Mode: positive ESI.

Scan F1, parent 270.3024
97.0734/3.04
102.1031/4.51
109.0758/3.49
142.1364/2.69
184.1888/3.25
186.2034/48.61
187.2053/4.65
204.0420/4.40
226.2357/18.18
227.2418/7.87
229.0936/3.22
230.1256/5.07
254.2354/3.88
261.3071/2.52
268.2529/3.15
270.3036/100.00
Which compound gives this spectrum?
Unassigned. tR 11.8 min.

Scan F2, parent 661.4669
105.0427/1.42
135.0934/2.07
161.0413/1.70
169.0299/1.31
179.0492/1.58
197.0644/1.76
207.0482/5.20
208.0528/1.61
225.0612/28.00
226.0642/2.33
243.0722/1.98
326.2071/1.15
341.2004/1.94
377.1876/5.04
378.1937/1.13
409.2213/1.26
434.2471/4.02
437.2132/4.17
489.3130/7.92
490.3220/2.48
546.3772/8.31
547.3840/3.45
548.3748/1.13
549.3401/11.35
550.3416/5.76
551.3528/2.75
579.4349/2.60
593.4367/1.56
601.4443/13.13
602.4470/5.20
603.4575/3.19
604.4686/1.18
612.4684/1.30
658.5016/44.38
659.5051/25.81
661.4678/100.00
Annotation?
Tentative composition C37H66NaO8+. tR 10.3 min.

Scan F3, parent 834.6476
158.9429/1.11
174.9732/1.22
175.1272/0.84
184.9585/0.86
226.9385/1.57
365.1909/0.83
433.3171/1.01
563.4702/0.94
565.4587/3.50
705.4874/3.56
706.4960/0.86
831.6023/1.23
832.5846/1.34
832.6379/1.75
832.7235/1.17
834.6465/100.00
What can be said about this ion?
Tentative composition C47H89NNaO9+. Another ion of the same compound would help confirm this. tR 11.3 min.

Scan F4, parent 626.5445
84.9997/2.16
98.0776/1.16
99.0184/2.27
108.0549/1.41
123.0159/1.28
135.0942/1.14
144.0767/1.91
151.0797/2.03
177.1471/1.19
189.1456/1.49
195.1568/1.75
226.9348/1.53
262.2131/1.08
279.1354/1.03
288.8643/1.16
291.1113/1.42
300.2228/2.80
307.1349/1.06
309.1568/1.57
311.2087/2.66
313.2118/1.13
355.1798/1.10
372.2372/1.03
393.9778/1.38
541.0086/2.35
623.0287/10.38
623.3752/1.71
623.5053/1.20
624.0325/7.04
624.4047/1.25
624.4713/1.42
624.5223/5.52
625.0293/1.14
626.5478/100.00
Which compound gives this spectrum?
By mass alone: 144.0767 C5H10N3O2+, 99.0184 C3H3N2O2+. tR 11.4 min.

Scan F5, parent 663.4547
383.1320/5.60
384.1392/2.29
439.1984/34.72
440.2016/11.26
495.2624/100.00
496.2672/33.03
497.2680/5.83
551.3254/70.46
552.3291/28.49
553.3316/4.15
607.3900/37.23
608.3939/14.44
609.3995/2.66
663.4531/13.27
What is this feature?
The ion is C42H64O4P+. This scan alone may not settle the call. tR 11.0 min.

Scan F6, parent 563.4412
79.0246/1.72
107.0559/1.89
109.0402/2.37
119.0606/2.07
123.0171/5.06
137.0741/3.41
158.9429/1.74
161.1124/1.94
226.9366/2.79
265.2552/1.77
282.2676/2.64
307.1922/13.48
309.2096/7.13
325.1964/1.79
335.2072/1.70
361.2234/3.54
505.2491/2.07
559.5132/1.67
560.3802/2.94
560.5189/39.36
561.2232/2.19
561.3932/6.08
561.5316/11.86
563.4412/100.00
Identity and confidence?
By mass alone: 119.0606 C7H7N2+, 109.0402 C5H5N2O+. tR 11.4 min.

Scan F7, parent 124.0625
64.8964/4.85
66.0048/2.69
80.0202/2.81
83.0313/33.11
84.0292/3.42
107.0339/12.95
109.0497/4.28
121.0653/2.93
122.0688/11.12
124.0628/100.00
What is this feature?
By mass alone: 109.0497 C3H9O4+. tR 12.2 min.

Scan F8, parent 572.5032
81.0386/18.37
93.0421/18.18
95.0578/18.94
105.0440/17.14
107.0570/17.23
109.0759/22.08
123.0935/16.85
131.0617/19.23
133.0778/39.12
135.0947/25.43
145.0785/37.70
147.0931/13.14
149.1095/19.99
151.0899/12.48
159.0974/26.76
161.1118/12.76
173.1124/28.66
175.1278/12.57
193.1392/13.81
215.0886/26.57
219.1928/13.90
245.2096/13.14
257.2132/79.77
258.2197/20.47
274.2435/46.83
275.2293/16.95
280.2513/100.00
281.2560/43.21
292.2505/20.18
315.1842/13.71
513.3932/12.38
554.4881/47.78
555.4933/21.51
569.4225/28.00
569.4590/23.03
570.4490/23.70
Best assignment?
By mass alone: 109.0759 C6H9N2+. tR 10.1 min.

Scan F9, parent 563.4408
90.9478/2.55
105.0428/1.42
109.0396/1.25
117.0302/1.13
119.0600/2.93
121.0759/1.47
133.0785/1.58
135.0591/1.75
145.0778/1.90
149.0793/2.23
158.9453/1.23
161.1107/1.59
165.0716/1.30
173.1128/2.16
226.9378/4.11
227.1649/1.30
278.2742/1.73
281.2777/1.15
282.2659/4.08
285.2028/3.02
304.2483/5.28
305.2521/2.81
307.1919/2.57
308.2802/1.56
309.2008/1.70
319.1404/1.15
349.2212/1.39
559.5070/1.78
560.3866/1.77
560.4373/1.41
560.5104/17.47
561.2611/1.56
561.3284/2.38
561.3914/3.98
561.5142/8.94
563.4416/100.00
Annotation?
By mass alone: 121.0759 C7H9N2+, 119.0600 C7H7N2+, 109.0396 C5H5N2O+. tR 11.6 min.

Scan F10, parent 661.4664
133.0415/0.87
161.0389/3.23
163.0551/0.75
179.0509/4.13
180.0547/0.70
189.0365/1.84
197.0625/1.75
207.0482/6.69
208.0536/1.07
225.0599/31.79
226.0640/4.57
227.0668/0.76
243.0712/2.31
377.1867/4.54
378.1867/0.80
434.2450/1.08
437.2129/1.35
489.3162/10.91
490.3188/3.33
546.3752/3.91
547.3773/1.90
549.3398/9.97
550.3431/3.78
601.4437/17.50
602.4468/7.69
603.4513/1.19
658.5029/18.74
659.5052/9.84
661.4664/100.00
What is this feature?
Tentative composition C37H66NaO8+. tR 10.2 min.

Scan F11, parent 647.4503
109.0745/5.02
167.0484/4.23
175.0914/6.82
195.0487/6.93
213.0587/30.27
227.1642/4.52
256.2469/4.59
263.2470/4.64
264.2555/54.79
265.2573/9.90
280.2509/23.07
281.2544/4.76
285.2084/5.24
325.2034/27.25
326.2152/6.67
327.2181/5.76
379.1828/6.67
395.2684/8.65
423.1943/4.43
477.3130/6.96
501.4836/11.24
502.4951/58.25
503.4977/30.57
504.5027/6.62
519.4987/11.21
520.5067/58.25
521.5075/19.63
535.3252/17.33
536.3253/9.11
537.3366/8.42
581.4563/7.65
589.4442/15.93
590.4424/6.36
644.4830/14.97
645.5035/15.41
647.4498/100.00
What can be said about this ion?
Unknown. tR 10.1 min.

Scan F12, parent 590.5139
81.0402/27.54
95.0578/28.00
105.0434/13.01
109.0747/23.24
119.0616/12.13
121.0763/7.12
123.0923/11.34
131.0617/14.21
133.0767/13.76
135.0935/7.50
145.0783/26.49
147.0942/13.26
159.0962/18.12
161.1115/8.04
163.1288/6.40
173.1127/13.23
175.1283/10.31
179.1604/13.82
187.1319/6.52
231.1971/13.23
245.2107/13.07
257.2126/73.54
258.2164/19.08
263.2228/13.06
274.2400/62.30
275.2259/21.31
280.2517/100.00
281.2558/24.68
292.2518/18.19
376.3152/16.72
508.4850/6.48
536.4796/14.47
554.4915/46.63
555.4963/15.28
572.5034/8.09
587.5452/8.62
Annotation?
Mass differences fit 2 H2O to 554.4915, 3 H2O to 536.4796. By mass alone: 121.0763 C7H9N2+. tR 10.0 min.

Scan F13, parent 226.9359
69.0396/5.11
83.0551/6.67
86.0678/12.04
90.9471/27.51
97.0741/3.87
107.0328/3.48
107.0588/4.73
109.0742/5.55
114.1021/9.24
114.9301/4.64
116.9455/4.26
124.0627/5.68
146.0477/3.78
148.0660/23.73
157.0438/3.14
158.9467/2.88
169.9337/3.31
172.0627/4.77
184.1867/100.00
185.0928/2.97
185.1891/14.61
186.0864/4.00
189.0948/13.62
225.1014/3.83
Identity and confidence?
Reads as inorganic or metal-containing ion. This scan alone may not settle the call. Confidence 0.78. tR 12.2 min.

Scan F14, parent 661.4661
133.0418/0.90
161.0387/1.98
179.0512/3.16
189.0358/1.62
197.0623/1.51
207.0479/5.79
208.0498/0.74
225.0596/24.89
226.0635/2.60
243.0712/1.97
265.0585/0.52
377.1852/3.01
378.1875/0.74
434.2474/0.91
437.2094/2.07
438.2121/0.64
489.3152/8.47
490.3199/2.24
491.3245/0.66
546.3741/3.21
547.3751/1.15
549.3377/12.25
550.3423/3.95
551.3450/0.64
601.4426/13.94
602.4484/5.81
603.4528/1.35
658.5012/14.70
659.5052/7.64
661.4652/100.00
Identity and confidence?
Tentative composition C37H66NaO8+. tR 10.2 min.

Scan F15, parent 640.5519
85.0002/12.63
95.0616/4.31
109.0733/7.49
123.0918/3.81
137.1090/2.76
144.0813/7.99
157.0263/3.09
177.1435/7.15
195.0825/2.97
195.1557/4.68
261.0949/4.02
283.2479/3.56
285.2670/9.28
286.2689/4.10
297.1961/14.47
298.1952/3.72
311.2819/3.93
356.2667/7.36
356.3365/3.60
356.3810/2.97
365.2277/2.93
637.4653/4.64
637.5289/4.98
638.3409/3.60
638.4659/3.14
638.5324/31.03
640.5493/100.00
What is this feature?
By mass alone: 144.0813 C10H10N+, 123.0918 C7H11N2+. tR 11.8 min.

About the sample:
Organism or sample type: Sarcophyton glaucum
Instrument: maXis
Sample metadata: extract: dichloromethane-methanol (1:1); method: C18 reverse phase, ESI positive, maXis; setting: marine, 5-30 m depth; material: soft coral, dried
Study: Indonesian Marine Soft Coral in Sabang Island 2020
Accession: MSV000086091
